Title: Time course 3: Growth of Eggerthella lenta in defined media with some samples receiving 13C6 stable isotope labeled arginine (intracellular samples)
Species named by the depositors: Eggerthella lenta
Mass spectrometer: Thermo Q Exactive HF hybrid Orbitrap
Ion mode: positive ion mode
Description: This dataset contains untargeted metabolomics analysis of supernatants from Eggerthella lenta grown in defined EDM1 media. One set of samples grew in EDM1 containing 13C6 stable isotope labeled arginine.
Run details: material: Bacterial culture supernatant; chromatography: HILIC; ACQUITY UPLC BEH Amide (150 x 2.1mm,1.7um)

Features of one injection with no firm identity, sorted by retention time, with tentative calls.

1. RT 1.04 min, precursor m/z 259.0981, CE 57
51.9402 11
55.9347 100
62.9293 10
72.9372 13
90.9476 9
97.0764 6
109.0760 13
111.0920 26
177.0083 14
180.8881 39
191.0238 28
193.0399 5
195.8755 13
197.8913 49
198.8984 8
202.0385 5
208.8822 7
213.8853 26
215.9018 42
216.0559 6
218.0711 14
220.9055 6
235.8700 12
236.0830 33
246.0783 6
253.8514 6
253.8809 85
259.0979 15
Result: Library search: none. No formula scored well. The spectrum may be mixed.

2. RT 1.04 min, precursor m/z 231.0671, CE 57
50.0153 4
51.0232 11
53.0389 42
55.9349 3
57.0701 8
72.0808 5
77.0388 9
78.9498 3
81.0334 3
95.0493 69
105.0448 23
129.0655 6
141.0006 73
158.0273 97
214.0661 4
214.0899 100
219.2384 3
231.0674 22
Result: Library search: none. No formula scored well. Fragments with one fitting formula: 105.0448 C6H5N2+, 95.0493 C6H7O+, 77.0388 C6H5+, 57.0701 C4H9+, 53.0389 C4H5+, 51.0232 C4H3+. The spectrum may be mixed.

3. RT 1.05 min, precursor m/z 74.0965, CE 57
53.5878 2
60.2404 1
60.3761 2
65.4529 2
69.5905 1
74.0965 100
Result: The ion is C4H12N+. A better scan would help confirm this.

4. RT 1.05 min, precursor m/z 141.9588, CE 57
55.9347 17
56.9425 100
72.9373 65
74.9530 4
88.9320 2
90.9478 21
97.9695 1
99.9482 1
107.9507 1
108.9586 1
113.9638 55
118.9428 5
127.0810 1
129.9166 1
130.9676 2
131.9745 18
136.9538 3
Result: Reads as inorganic or metal-containing ion. (p = 0.80)

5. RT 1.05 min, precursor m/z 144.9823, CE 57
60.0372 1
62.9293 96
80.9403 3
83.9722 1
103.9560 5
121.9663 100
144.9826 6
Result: Reads as inorganic or metal-containing ion. (p = 0.80)

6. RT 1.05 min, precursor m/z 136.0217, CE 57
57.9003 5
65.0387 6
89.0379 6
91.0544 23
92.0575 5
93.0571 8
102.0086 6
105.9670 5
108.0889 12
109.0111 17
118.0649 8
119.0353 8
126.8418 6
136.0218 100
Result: Tentative composition C7H6NS+. A better scan would help confirm this. The spectrum may be mixed.

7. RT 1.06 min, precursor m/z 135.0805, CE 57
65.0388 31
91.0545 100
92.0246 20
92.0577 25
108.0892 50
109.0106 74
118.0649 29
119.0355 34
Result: Likely formula C9H10O ([M+H]+, ion C9H11O+). Much of the strong signal is not assigned to this ion.

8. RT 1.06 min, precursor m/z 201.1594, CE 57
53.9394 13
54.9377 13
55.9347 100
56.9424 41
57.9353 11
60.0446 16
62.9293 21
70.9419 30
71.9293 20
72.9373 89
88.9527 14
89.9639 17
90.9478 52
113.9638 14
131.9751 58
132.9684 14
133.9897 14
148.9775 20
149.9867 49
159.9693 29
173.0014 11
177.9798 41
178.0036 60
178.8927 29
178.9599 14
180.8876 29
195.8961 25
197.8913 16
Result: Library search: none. No formula scored well. Fragments with one fitting formula: 60.0446 C2H6NO+.

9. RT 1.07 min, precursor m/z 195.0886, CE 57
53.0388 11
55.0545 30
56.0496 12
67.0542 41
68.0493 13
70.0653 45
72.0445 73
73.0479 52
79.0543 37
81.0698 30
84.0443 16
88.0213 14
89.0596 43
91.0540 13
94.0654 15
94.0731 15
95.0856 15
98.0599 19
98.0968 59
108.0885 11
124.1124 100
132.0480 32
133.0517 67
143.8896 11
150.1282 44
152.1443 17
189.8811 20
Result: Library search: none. No formula scored well. Fragments with one fitting formula: 124.1124 C8H14N+, 98.0968 C6H12N+, 98.0599 C5H8NO+, 94.0654 C6H8N+, 91.0540 C7H7+, 89.0596 C4H9O2+, 84.0443 C4H6NO+, 79.0543 C6H7+, 72.0445 C3H6NO+, 70.0653 C4H8N+, 68.0493 C4H6N+, 67.0542 C5H7+, 56.0496 C3H6N+, 55.0545 C4H7+, 53.0388 C4H5+. Often a marker: 89.0596 (polyethylene glycol unit), 84.0443 (glutamate or glutamine fragment), 70.0653 (proline immonium); isomers are possible. The spectrum may be mixed.

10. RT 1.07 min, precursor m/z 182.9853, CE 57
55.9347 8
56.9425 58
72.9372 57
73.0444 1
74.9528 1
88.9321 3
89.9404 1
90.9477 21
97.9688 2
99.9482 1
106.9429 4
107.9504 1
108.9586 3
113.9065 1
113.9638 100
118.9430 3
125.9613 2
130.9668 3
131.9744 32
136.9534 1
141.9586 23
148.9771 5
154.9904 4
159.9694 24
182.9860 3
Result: Reads as inorganic or metal-containing ion. (p = 0.80)

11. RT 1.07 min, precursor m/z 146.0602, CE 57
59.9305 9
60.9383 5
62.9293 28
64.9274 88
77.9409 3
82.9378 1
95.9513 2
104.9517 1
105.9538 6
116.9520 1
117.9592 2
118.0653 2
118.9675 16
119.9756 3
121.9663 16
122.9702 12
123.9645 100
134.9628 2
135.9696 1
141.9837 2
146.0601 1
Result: Reads as inorganic or metal-containing ion. (p = 0.80) The spectrum may be mixed.

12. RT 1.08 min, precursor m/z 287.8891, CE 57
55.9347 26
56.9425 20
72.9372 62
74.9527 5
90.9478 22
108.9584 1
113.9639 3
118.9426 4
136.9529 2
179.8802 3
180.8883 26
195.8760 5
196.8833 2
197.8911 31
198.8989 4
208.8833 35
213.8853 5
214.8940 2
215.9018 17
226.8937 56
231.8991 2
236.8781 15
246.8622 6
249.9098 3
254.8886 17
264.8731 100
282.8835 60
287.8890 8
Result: Reads as inorganic or metal-containing ion. (p = 0.80)

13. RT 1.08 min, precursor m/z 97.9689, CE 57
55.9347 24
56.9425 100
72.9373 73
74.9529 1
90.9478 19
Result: Reads as inorganic or metal-containing ion. (p = 0.80)

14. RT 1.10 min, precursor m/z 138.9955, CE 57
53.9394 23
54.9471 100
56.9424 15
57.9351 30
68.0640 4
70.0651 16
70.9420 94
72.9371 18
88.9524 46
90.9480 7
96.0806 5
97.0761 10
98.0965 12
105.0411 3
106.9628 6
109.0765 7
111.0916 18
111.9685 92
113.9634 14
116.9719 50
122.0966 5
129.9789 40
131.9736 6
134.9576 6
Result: Reads as inorganic or metal-containing ion. (p = 0.80)

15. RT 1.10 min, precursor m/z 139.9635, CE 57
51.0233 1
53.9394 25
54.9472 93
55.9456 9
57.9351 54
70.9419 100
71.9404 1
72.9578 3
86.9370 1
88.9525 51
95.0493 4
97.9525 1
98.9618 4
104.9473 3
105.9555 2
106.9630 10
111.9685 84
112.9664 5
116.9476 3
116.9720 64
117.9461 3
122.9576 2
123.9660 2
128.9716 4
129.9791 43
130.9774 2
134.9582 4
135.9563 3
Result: Reads as inorganic or metal-containing ion. (p = 0.80)
